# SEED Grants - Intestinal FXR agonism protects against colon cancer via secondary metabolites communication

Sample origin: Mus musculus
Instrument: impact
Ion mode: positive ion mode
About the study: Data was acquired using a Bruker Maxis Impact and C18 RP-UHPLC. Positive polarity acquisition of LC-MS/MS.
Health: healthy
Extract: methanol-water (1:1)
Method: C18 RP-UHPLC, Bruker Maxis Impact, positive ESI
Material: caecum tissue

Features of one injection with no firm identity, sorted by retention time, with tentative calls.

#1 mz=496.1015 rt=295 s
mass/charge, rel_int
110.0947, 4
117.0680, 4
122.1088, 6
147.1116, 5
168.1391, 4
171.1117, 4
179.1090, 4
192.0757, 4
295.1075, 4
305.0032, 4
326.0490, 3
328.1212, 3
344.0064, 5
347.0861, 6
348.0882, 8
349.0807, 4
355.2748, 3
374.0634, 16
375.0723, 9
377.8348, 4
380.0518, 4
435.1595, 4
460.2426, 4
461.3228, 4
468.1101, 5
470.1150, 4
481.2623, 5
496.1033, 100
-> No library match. Formula: undetermined. Low-mass fragments fit 147.1116 C6H15N2O2+.

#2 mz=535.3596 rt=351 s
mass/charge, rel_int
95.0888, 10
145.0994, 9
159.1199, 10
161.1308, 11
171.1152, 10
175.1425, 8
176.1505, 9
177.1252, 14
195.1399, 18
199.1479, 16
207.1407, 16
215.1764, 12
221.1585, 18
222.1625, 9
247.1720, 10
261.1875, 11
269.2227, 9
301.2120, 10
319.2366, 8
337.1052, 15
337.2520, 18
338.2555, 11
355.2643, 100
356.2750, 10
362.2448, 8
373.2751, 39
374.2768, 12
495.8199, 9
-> Ion formula probably C31H51O7+.

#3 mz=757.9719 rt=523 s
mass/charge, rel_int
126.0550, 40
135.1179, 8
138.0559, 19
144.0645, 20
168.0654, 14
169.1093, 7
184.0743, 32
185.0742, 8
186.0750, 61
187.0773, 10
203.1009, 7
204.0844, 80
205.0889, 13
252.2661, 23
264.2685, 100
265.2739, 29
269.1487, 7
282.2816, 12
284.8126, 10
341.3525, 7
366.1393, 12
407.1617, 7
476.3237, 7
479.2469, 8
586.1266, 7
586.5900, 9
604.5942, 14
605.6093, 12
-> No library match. Formula: undetermined. Low-mass fragments fit 168.0654 C8H10NO3+, 144.0645 C6H10NO3+, 126.0550 C6H8NO2+.

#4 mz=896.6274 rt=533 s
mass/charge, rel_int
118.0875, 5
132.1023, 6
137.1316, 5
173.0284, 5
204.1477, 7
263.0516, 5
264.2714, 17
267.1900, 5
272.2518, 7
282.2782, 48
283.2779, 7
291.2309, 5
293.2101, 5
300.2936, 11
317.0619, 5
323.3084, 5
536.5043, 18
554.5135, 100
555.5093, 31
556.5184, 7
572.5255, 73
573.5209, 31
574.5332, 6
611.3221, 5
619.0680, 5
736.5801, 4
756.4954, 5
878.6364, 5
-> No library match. Formula: undetermined. Losses from the precursor: C12H20O10 to 572.5255. Low-mass fragments fit 132.1023 C6H14NO2+.
